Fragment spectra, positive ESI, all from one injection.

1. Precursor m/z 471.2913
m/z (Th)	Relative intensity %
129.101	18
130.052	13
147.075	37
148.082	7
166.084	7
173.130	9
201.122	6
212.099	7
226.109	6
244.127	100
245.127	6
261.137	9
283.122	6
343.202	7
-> Ion C21H39N6O6+, likely [M+H]+ of C21H38N6O6; structure open. A better scan would help confirm this. Observed at 34 s.
Peak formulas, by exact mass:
129.101 C6H13N2O+
147.075 C5H11N2O3+
201.122 C9H17N2O3+
226.109 C12H12N5+
244.127 C10H18N3O4+
245.127 C14H17N2O2+
Structure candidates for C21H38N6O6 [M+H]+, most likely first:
CC(C)C(NC(=O)C(N)CCCCN)C(=O)N1CCCC1C(=O)NC(CCC(N)=O)C(=O)O (in silico) (0.14)
something else (0.86)

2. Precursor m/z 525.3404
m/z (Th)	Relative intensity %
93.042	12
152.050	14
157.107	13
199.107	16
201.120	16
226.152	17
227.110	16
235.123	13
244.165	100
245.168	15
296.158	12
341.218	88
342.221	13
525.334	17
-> No annotation. Observed at 53 s.

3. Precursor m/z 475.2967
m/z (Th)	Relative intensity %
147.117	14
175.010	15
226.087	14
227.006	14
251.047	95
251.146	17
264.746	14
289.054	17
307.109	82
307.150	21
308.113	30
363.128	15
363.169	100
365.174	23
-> Ion formula probably C28H44O4P+. Likely class: Organic phosphoric acids and derivatives. Observed at 491 s.
Peak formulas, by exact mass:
147.117 C11H15+
307.109 C16H20O4P+ (C12H24 lost)
363.169 C20H28O4P+ (C8H16 lost)
Structure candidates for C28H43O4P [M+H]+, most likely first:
CC(C)(C)CC(C)(C)c1ccc(OP(=O)(O)Oc2ccc(C(C)(C)CC(C)(C)C)cc2)cc1 (0.29)
bis(2,4-ditert-butylphenyl) hydrogen phosphate, CC(C)(C)c1ccc(OP(=O)(O)Oc2ccc(C(C)(C)C)cc2C(C)(C)C)c(C(C)(C)C)c1 (0.06)
bis(4-octylphenyl) hydrogen phosphate, CCCCCCCCc1ccc(OP(=O)(O)Oc2ccc(CCCCCCCC)cc2)cc1 (0.05)
bis(4-tert-butylphenyl) 2-ethylhexyl phosphate, CCCCC(CC)COP(=O)(Oc1ccc(C(C)(C)C)cc1)Oc1ccc(C(C)(C)C)cc1 (0.05)
2-hexyldecyl diphenyl phosphate, CCCCCCCCC(CCCCCC)COP(=O)(Oc1ccccc1)Oc1ccccc1 (0.04)
something else (0.51)

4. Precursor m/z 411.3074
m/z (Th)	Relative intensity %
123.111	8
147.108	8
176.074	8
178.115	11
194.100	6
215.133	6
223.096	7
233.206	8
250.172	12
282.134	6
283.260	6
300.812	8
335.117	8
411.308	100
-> Ion formula probably C22H44NaO5+. Another ion of the same compound would help confirm this. Observed at 536 s.

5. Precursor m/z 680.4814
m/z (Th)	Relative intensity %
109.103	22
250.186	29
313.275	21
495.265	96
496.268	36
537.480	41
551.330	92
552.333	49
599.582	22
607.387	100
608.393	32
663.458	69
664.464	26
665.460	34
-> Ion formula probably C42H67NO4P+. Observed at 537 s.
Peak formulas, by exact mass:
495.265 C30H40O4P+ (C12H27N lost)
551.330 C34H48O4P+ (C8H19N lost)
607.387 C38H56O4P+ (C4H11N lost)

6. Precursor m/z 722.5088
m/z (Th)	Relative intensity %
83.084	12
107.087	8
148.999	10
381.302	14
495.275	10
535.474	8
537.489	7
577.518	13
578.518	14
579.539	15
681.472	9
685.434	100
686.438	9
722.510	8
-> Ion formula probably C39H74NNaO7P+. Another ion of the same compound would help confirm this. Some main peaks are unassigned, so the spectrum may be mixed. Observed at 556 s.

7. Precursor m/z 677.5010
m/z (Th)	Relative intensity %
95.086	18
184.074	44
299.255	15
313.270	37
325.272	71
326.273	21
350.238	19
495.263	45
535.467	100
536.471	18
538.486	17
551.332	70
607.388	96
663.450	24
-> Fragments with one fitting formula: 95.086 C7H11+. Observed at 571 s.

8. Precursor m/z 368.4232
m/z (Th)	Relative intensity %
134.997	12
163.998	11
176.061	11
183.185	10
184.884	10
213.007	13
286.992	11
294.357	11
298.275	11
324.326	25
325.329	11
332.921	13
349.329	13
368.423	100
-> Ion formula probably C25H54N+. A better scan would help confirm this. Some main peaks are unassigned, so the spectrum may be mixed. Observed at 648 s.

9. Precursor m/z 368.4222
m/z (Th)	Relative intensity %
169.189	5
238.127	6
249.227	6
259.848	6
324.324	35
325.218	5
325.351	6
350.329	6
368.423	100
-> Ion formula probably C25H54N+. A better scan would help confirm this. Observed at 658 s.

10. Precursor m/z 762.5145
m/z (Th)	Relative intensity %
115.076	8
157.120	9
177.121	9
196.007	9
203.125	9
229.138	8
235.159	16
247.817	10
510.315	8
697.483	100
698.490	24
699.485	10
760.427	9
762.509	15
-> Fragments with one fitting formula: 115.076 C6H11O2+. Observed at 664 s.

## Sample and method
Study organism: Homo sapiens
MS platform: maXis
Preparation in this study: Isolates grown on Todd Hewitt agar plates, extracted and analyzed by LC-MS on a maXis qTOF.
Material: clinical isolate from cystic fibrosis patient
Medium: Todd Hewitt agar
Title: CF Strains Todd Hewitt Agar
Accession: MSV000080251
